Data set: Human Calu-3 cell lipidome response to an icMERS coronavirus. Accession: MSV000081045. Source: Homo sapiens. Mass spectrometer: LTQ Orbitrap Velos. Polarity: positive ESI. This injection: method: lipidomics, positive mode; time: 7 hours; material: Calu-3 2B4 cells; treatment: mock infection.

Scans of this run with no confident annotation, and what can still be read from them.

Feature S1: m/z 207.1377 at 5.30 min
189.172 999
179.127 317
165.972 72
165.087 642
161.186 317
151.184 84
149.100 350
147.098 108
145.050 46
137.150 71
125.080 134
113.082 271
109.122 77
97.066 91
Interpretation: Ion formula C13H19O2+; adduct and structure open. A better scan would help confirm this. Some main peaks are unassigned, so the spectrum may be mixed.

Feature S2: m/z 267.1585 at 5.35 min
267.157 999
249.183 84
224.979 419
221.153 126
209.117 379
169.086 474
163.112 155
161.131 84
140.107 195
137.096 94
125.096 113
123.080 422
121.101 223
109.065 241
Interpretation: Neutral losses: CH2O2 to 221.153, C6H10O4 to 121.101. Fragments with one fitting formula: 163.112 C11H15O+, 137.096 C9H13O+, 125.096 C8H13O+, 123.080 C8H11O+, 121.101 C9H13+, 109.065 C7H9O+.

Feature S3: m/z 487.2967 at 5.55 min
431.234 137 (C25H36O4P+ loss of C4H8)
375.172 999 (C21H28O4P+ loss of C8H16)
319.109 182 (C17H20O4P+ loss of C12H24)
Interpretation: Tentatively CC(C)(C)c1cc2c(c(C(C)(C)C)c1)OP(=O)(O)Oc1c(cc(C(C)(C)C)cc1C(C)(C)C)C2 (C29H43O4P, [M+H]+). Likely class: Organic phosphoric acids and derivatives.
Candidates for C29H43O4P [M+H]+, with the chance of each: CC(C)(C)c1cc2c(c(C(C)(C)C)c1)OP(=O)(O)Oc1c(cc(C(C)(C)C)cc1C(C)(C)C)C2, p=0.53; CC(C)(C)c1ccc2c(C(C)(C)C)c1Cc1c(C(C)(C)C)ccc(c1C(C)(C)C)OP(=O)(O)O2, p=0.04; COP1(=O)Oc2c(cc(C(C)(C)C)cc2C(C)(C)C)-c2cc(C(C)(C)C)cc(C(C)(C)C)c2O1, p=0.04; CC(C)(C)c1cc2c(c(C(C)(C)C)c1)Cc1c(cc(C(C)(C)C)cc1C(C)(C)C)OP(=O)(O)O2, p=0.04; something else, p=0.35

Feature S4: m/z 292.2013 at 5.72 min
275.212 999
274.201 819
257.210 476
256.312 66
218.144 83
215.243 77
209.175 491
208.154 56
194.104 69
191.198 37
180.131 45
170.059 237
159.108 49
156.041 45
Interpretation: Best ion formula, uncertain: C16H26N3O2+. A better scan would help confirm this. Some main peaks are unassigned, so the spectrum may be mixed.

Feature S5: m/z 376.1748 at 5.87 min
376.172 665 (precursor)
359.233 61
320.220 65
320.112 999 (C16H18NO6+ loss of C4H8)
319.108 225
292.177 35
275.175 41
264.050 337 (C12H10NO6+ loss of C8H16)
263.046 208
209.118 68 (C12H17O3+ loss of C8H9NO3)
191.106 111 (C12H15O2+ loss of C8H11NO4)
147.065 48 (C6H11O4+)
128.954 26
91.054 57 (C7H7+)
Interpretation: Best ion formula, uncertain: C20H26NO6+. A better scan would help confirm this.

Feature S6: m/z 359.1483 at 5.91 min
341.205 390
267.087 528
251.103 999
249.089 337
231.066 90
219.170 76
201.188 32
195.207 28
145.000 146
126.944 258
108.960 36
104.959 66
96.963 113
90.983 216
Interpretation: Best ion formula, uncertain: C20H23O6+. A better scan would help confirm this. Some main peaks are unassigned, so the spectrum may be mixed.

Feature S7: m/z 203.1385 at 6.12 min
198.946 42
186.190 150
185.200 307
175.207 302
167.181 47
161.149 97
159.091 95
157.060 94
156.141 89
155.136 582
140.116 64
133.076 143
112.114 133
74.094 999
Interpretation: Best ion formula, uncertain: C9H19N2O3+. A better scan would help confirm this. Some main peaks are unassigned, so the spectrum may be mixed.

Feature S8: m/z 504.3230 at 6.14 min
487.296 202 (C29H44O4P+ loss of NH3)
431.234 624 (C25H36O4P+ loss of C4H11N)
375.172 999 (C21H28O4P+ loss of C8H19N)
319.109 66 (C17H20O4P+ loss of C12H27N)
Interpretation: Best ion formula, uncertain: C29H47NO4P+.
Candidates for C29H43O4P [M+NH4]+, with the chance of each: CC(C)(C)c1cc2c(c(C(C)(C)C)c1)OP(=O)(O)Oc1c(cc(C(C)(C)C)cc1C(C)(C)C)C2, p=0.47; something else, p=0.53

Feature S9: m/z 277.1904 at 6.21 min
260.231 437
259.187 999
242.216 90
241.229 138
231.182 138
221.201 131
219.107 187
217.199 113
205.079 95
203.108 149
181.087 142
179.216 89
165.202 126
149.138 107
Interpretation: Best ion formula, uncertain: C16H25N2O2+. A better scan would help confirm this. Some main peaks are unassigned, so the spectrum may be mixed.

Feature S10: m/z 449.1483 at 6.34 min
449.148 167 (precursor)
393.086 999 (C15H23O8P2+ loss of C4H8)
386.243 24
337.024 600 (C11H15O8P2+ loss of C8H16)
260.992 136 (C5H11O8P2+ loss of C14H20)
147.117 21
Interpretation: Best ion formula, uncertain: C19H31O8P2+. A better scan would help confirm this.
Candidates for C19H30O8P2 [M+H]+, with the chance of each: CC(C)(C)c1ccc(OP2(=O)OCC3(COP(=O)(O)OC3)CO2)c(C(C)(C)C)c1, p=0.32; something else, p=0.68

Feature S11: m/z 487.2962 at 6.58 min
431.234 143 (C25H36O4P+ loss of C4H8)
375.172 999 (C21H28O4P+ loss of C8H16)
319.109 180 (C17H20O4P+ loss of C12H24)
Interpretation: Tentatively CC(C)(C)c1cc2c(c(C(C)(C)C)c1)OP(=O)(O)Oc1c(cc(C(C)(C)C)cc1C(C)(C)C)C2 (C29H43O4P, [M+H]+). Likely class: Organic phosphoric acids and derivatives.
Candidates for C29H43O4P [M+H]+, with the chance of each: CC(C)(C)c1cc2c(c(C(C)(C)C)c1)OP(=O)(O)Oc1c(cc(C(C)(C)C)cc1C(C)(C)C)C2, p=0.54; CC(C)(C)c1ccc2c(C(C)(C)C)c1Cc1c(C(C)(C)C)ccc(c1C(C)(C)C)OP(=O)(O)O2, p=0.04; COP1(=O)Oc2c(cc(C(C)(C)C)cc2C(C)(C)C)-c2cc(C(C)(C)C)cc(C(C)(C)C)c2O1, p=0.04; CC(C)(C)c1cc2c(c(C(C)(C)C)c1)Cc1c(cc(C(C)(C)C)cc1C(C)(C)C)OP(=O)(O)O2, p=0.04; something else, p=0.34

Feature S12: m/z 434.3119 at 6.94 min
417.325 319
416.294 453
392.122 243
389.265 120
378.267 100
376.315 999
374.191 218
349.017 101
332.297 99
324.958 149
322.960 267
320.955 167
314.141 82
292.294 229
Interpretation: Best ion formula, uncertain: C23H40N5O3+. A better scan would help confirm this. Some main peaks are unassigned, so the spectrum may be mixed.

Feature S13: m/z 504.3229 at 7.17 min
487.297 193 (C29H44O4P+ loss of NH3)
431.234 677 (C25H36O4P+ loss of C4H11N)
375.172 999 (C21H28O4P+ loss of C8H19N)
319.109 65 (C17H20O4P+ loss of C12H27N)
Interpretation: Best ion formula, uncertain: C29H47NO4P+.
Candidates for C29H43O4P [M+NH4]+, with the chance of each: CC(C)(C)c1cc2c(c(C(C)(C)C)c1)OP(=O)(O)Oc1c(cc(C(C)(C)C)cc1C(C)(C)C)C2, p=0.47; something else, p=0.53

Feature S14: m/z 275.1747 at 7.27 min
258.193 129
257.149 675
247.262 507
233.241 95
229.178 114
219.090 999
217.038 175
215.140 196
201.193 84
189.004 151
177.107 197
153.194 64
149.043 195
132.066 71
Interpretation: Best ion formula, uncertain: C16H23N2O2+. A better scan would help confirm this. Some main peaks are unassigned, so the spectrum may be mixed.

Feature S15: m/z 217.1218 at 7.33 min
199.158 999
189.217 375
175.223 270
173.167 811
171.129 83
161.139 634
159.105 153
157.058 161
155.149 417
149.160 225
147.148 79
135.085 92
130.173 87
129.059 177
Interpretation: Best ion formula, uncertain: C14H17O2+. A better scan would help confirm this. Some main peaks are unassigned, so the spectrum may be mixed.

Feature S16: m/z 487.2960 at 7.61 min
431.234 153 (C25H36O4P+ loss of C4H8)
375.171 999 (C21H28O4P+ loss of C8H16)
319.109 188 (C17H20O4P+ loss of C12H24)
Interpretation: Tentatively CC(C)(C)c1cc2c(c(C(C)(C)C)c1)OP(=O)(O)Oc1c(cc(C(C)(C)C)cc1C(C)(C)C)C2 (C29H43O4P, [M+H]+). Likely class: Organic phosphoric acids and derivatives.
Candidates for C29H43O4P [M+H]+, with the chance of each: CC(C)(C)c1cc2c(c(C(C)(C)C)c1)OP(=O)(O)Oc1c(cc(C(C)(C)C)cc1C(C)(C)C)C2, p=0.54; CC(C)(C)c1ccc2c(C(C)(C)C)c1Cc1c(C(C)(C)C)ccc(c1C(C)(C)C)OP(=O)(O)O2, p=0.04; COP1(=O)Oc2c(cc(C(C)(C)C)cc2C(C)(C)C)-c2cc(C(C)(C)C)cc(C(C)(C)C)c2O1, p=0.04; CC(C)(C)c1cc2c(c(C(C)(C)C)c1)Cc1c(cc(C(C)(C)C)cc1C(C)(C)C)OP(=O)(O)O2, p=0.04; something else, p=0.34

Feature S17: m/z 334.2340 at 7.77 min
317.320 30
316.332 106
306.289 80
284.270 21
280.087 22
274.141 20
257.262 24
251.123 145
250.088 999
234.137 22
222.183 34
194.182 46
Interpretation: Ion formula C18H33NNaO3+; adduct and structure open. This ion alone may not settle the call. Some main peaks are unassigned, so the spectrum may be mixed.

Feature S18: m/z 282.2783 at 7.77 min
282.279 999 (precursor)
265.252 254 (C18H33O+ loss of NH3)
247.242 230 (C18H31+ loss of H2O + NH3)
163.148 35
149.132 51 (C11H17+ loss of C7H19NO)
142.123 35 (C8H16NO+ loss of C10H20)
135.117 54 (C10H15+ loss of C8H21NO)
128.107 46 (C7H14NO+ loss of C11H22)
121.101 32 (C9H13+ loss of C9H23NO)
114.091 50 (C6H12NO+ loss of C12H24)
111.117 47 (C8H15+ loss of C10H21NO)
109.101 36 (C8H13+ loss of C10H23NO)
97.101 55 (C7H13+ loss of C11H23NO)
95.085 37 (C7H11+ loss of C11H25NO)
Interpretation: A weak lead: FA 18:1 amide, C18H35NO, [M+H]+.

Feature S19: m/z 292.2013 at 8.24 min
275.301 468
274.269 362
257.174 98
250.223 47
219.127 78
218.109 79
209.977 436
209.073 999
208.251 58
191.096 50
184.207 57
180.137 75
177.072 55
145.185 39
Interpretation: Ion formula C16H26N3O2+; adduct and structure open. A better scan would help confirm this. Some main peaks are unassigned, so the spectrum may be mixed.

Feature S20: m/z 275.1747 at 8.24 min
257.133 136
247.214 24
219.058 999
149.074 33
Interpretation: Best ion formula, uncertain: C16H23N2O2+. A better scan would help confirm this. Some main peaks are unassigned, so the spectrum may be mixed.

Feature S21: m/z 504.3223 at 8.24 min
487.297 182 (C29H44O4P+ loss of NH3)
431.234 673 (C25H36O4P+ loss of C4H11N)
377.262 43
376.259 26
375.172 999 (C21H28O4P+ loss of C8H19N)
319.109 69 (C17H20O4P+ loss of C12H27N)
128.107 70
Interpretation: Best ion formula, uncertain: C29H47NO4P+.
Candidates for C29H43O4P [M+NH4]+, with the chance of each: CC(C)(C)c1cc2c(c(C(C)(C)C)c1)OP(=O)(O)Oc1c(cc(C(C)(C)C)cc1C(C)(C)C)C2, p=0.47; something else, p=0.53

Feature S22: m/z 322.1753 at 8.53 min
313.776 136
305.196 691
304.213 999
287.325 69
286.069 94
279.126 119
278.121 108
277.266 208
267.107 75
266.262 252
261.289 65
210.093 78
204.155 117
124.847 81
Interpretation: Best ion formula, uncertain: C16H24N3O4+. Some main peaks are unassigned, so the spectrum may be mixed.

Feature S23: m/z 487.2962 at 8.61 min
431.234 143 (C25H36O4P+ loss of C4H8)
375.172 999 (C21H28O4P+ loss of C8H16)
319.109 189 (C17H20O4P+ loss of C12H24)
Interpretation: Tentatively CC(C)(C)c1cc2c(c(C(C)(C)C)c1)OP(=O)(O)Oc1c(cc(C(C)(C)C)cc1C(C)(C)C)C2 (C29H43O4P, [M+H]+). Likely class: Organic phosphoric acids and derivatives.
Candidates for C29H43O4P [M+H]+, with the chance of each: CC(C)(C)c1cc2c(c(C(C)(C)C)c1)OP(=O)(O)Oc1c(cc(C(C)(C)C)cc1C(C)(C)C)C2, p=0.54; CC(C)(C)c1ccc2c(C(C)(C)C)c1Cc1c(C(C)(C)C)ccc(c1C(C)(C)C)OP(=O)(O)O2, p=0.04; COP1(=O)Oc2c(cc(C(C)(C)C)cc2C(C)(C)C)-c2cc(C(C)(C)C)cc(C(C)(C)C)c2O1, p=0.04; CC(C)(C)c1cc2c(c(C(C)(C)C)c1)Cc1c(cc(C(C)(C)C)cc1C(C)(C)C)OP(=O)(O)O2, p=0.04; something else, p=0.34

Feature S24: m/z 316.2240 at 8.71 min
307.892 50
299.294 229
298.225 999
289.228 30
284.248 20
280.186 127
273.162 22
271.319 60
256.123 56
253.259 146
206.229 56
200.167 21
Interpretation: Ion formula C18H31NNaO2+; adduct and structure open. This ion alone may not settle the call. Some main peaks are unassigned, so the spectrum may be mixed.

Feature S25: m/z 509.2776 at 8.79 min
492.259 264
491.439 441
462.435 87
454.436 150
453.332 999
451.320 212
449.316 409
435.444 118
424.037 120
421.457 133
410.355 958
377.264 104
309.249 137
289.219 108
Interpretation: Best ion formula, uncertain: C29H43NaO4P+. This ion alone may not settle the call.

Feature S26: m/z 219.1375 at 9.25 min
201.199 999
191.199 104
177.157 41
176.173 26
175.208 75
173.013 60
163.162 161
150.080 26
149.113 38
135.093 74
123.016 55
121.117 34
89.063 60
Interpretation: Ion formula C14H19O2+; adduct and structure open. A better scan would help confirm this. Some main peaks are unassigned, so the spectrum may be mixed.

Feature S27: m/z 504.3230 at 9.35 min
487.297 189 (C29H44O4P+ loss of NH3)
431.234 663 (C25H36O4P+ loss of C4H11N)
375.172 999 (C21H28O4P+ loss of C8H19N)
319.109 72 (C17H20O4P+ loss of C12H27N)
Interpretation: Best ion formula, uncertain: C29H47NO4P+.
Candidates for C29H43O4P [M+NH4]+, with the chance of each: CC(C)(C)c1cc2c(c(C(C)(C)C)c1)OP(=O)(O)Oc1c(cc(C(C)(C)C)cc1C(C)(C)C)C2, p=0.47; something else, p=0.53

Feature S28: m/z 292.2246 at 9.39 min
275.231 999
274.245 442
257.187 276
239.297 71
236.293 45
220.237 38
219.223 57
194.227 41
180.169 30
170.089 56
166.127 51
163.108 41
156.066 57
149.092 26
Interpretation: Neutral losses: H2O + NH3 to 257.187.

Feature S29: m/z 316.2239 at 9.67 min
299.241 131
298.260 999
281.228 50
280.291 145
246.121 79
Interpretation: Ion formula C18H31NNaO2+; adduct and structure open. This ion alone may not settle the call. Some main peaks are unassigned, so the spectrum may be mixed.
